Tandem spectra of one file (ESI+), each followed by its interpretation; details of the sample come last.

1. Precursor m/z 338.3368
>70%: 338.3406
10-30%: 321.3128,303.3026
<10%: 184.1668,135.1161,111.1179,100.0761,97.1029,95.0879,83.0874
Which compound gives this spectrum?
Fragments: 321.3128 C22H41O+, 303.3026 C22H39+, 111.1179 C8H15+, 100.0761 C5H10NO+. A weak lead: FA 22:1 amide, C22H43NO, [M+H]+. RT = 720 s

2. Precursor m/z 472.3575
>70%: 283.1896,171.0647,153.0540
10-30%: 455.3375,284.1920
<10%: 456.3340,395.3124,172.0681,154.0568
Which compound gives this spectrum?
Ion formula probably C26H50NO6+. A better scan would help confirm this. RT = 725 s

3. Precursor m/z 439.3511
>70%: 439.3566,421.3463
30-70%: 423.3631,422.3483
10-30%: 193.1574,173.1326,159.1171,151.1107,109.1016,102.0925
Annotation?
By mass alone: 109.1016 C8H13+. RT = 727 s

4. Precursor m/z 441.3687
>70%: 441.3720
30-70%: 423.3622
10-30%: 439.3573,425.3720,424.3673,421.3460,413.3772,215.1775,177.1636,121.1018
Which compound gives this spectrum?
Fragments: 423.3622 C30H47O+, 413.3772 C29H49O+. Ion formula probably C30H49O2+. RT = 734 s

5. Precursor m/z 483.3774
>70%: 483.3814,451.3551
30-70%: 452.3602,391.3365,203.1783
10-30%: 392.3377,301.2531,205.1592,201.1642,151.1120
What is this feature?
Formula candidates: C32H51O3+ (score 0.14, explains 95%). RT = 748 s

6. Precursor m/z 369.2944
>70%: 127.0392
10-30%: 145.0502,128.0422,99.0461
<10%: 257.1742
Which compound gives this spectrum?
Main product ions: 145.0502 C6H9O4+, 127.0392 C6H7O3+. Ion C22H41O4+, likely [M+H]+ of C22H40O4; structure open. RT = 755 s

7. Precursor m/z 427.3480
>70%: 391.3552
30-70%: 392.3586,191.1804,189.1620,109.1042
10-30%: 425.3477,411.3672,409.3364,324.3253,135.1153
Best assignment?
Precursor loses H2O to 409.3364. Ion formula probably C24H47N2O4+. Another ion of the same compound would help confirm this. RT = 759 s

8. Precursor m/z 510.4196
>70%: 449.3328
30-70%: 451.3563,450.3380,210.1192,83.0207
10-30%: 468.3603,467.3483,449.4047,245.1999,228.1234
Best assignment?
Unknown. RT = 760 s

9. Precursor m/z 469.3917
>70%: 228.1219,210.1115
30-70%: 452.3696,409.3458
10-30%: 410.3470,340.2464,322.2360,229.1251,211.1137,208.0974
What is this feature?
No annotation. RT = 762 s

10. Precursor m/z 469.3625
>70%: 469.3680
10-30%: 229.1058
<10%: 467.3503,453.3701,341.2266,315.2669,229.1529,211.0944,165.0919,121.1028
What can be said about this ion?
Ion formula probably C31H49O3+. A better scan would help confirm this. RT = 776 s

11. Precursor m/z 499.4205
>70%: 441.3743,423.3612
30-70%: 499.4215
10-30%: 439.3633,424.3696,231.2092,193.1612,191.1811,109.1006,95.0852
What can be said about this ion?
Ion formula probably C32H55N2O2+. Another ion of the same compound would help confirm this. RT = 780 s

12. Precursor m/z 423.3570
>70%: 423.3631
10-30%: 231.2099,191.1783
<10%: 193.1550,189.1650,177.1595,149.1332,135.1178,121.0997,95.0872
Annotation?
Composition C30H47O+; not identified further. A better scan would help confirm this. RT = 780 s

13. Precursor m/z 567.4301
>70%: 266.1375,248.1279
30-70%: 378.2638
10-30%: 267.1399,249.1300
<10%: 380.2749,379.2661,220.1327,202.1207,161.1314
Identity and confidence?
Ion C32H59N2O6+, likely [M+NH4]+ of C32H55NO6; structure open. RT = 783 s

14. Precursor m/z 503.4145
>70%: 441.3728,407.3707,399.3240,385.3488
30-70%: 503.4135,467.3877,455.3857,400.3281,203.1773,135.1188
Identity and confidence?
Ion formula probably C31H55N2O3+. Another ion of the same compound would help confirm this. RT = 785 s

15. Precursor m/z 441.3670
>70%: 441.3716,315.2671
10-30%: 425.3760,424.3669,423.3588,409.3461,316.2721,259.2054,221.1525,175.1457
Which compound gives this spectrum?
Precursor loses H2O to 423.3588. Composition C30H49O2+; not identified further. A better scan would help confirm this. RT = 788 s

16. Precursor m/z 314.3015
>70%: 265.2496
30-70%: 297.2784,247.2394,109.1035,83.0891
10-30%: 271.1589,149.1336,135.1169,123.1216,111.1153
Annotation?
Composition C19H40NO2+; not identified further. A better scan would help confirm this. RT = 792 s

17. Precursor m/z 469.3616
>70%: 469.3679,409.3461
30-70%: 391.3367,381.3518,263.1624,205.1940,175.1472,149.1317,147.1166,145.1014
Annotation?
Ion formula probably C31H49O3+. A better scan would help confirm this. RT = 803 s

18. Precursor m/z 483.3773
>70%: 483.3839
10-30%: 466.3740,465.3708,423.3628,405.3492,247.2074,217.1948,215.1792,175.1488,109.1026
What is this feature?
By mass alone: 109.1026 C8H13+. Formula candidates: C27H51N2O5+ (score 0.27, explains 85%); C32H51O3+ (score 0.14, explains 91%). RT = 807 s

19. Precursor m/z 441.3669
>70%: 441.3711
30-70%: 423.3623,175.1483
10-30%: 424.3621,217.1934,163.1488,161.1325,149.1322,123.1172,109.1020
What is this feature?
Composition C30H49O2+; not identified further. A better scan would help confirm this. RT = 815 s

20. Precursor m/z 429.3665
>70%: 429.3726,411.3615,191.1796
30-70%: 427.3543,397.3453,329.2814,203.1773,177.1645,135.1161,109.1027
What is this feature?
By mass alone: 109.1027 C8H13+. Formula candidates: C24H49N2O4+ (score 0.44, explains 95%). RT = 816 s

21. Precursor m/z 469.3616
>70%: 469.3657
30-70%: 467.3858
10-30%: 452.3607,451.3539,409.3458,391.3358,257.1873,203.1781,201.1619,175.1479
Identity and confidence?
Precursor loses H2O to 451.3539. Ion formula probably C29H50NaO3+. Another ion of the same compound would help confirm this. RT = 824 s

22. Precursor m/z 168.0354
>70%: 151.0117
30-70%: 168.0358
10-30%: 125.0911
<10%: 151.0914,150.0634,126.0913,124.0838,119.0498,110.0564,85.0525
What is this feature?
Not annotated. RT = 827 s

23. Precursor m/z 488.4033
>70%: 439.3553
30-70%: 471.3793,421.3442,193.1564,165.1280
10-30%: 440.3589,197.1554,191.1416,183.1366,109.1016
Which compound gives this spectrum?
Precursor loses NH3 to 471.3793. Ion formula probably C31H54NO3+. A better scan would help confirm this. RT = 834 s

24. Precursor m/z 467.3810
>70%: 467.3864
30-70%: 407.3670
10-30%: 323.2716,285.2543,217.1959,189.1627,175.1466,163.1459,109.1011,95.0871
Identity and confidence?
Ion formula probably C27H51N2O4+. Another ion of the same compound would help confirm this. RT = 845 s

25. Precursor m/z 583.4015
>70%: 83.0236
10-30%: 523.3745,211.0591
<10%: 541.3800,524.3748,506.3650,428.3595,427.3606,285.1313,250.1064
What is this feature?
Ion formula probably C36H55O6+. A better scan would help confirm this. Much of the strong signal is not assigned to this ion. RT = 846 s

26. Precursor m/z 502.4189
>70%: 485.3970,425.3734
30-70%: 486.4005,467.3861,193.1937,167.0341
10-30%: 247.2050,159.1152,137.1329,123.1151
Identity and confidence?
By mass alone: 137.1329 C10H17+. RT = 846 s

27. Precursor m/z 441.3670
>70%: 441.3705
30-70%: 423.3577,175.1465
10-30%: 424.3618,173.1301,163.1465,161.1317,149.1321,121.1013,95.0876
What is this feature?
Precursor loses H2O to 423.3577. Composition C30H49O2+; not identified further. A better scan would help confirm this. RT = 849 s

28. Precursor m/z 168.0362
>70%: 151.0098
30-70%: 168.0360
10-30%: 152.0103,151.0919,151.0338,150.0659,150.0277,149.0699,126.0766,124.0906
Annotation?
Precursor loses NH3 to 151.0098. RT = 852 s

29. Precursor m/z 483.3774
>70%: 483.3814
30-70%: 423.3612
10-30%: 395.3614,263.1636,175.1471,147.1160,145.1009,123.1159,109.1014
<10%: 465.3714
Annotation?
Ion formula probably C32H51O3+. A better scan would help confirm this. RT = 852 s

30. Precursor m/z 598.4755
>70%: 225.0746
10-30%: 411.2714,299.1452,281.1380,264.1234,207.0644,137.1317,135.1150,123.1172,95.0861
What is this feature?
By mass alone: 95.0861 C7H11+. RT = 867 s

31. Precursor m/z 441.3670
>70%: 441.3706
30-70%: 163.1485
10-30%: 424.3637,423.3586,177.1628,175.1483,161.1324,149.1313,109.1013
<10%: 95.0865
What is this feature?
Precursor loses H2O to 423.3586. Ion C30H49O2+, likely [M+H]+ of C30H48O2; structure open. A better scan would help confirm this. RT = 872 s

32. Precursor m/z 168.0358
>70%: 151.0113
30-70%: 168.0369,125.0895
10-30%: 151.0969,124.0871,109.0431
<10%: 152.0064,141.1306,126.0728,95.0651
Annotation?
Unknown. RT = 875 s

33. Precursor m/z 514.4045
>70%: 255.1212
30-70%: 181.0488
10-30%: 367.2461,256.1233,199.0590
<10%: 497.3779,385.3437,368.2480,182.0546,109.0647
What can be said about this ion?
Assigned ions: 255.1212 C13H19O5+, 199.0590 C9H11O5+, 181.0488 C9H9O4+. Ion C29H56NO6+, likely [M+NH4]+ of C29H52O6; structure open. RT = 881 s

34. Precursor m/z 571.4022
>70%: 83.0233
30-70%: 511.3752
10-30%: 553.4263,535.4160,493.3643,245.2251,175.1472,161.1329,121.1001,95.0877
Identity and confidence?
By mass alone: 83.0233 C3H3N2O+. RT = 884 s

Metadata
Source given for the study: eudicotyledons
Acquired on: Maxis II q-TOF
Preparation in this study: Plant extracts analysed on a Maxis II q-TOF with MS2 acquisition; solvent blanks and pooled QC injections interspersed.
Dataset: Various plant parts
MassIVE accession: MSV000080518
